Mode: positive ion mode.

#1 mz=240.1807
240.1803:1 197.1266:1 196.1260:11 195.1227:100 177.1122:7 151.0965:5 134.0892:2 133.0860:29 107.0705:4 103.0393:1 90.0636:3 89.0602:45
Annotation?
[M+NH4]+ of C10H22O5, probably 3,6,9,12-Tetraoxatetradecan-1-ol, CCOCCOCCOCCOCCO. Class: Organooxygen compounds. tR 0.6 min.
Fragment ions: m/z 240.1803 C10H26NO5+ precursor | m/z 195.1227 C8H19O5+ | m/z 177.1122 C8H17O4+ | m/z 151.0965 C6H15O4+ | m/z 107.0705 C4H11O3+ | m/z 89.0602 C4H9O2+
Candidates for C10H22O5 [M+NH4]+, with the chance of each: 3,6,9,12-Tetraoxatetradecan-1-ol, CCOCCOCCOCCOCCO, p=73% | other, p=27%

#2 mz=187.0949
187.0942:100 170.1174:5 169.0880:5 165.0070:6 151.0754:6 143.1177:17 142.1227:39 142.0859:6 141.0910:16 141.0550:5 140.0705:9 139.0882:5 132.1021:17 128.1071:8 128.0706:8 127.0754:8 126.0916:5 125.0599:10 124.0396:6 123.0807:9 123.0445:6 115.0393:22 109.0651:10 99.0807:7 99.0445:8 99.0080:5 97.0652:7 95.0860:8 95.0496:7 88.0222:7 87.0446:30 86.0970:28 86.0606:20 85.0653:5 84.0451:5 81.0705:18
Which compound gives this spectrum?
Mass differences fit CH2O2 to 141.0910. Fragments with one fitting formula: 141.0550 C7H9O3+, 125.0599 C7H9O2+, 123.0807 C8H11O+, 115.0393 C5H7O3+, 109.0651 C7H9O+, 99.0807 C6H11O+, 99.0445 C5H7O2+, 99.0080 C4H3O3+, 97.0652 C6H9O+. tR 0.7 min.

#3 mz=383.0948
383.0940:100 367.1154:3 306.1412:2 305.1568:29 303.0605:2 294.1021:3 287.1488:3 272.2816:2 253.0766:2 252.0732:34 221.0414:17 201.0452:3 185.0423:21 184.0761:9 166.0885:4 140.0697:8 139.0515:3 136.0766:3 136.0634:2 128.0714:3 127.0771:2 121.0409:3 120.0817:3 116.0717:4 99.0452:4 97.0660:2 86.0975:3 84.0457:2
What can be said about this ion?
Composition C15H20NaO10+; not identified further. A better scan would help confirm this. tR 0.7 min.

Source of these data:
Organism or sample type: Homo sapiens
Instrument: Q Exactive
Study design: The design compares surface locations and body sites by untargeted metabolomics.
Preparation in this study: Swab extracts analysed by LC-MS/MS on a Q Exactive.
Material: skin swab
Area: right
Study: MS Human habitat Group 3
Keywords: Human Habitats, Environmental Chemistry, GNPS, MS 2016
